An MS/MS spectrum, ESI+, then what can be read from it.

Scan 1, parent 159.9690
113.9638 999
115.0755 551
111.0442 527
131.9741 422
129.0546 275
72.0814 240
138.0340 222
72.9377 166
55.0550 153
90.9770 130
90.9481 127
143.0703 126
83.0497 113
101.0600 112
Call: Reads as iron adduct ion (FeC3H6NO3+). Elutes at 192 s.

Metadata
Source: Homo sapiens
MS platform: Q Exactive
Sample: material: blood plasma
Project: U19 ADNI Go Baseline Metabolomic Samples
Tags: plasma
Accession: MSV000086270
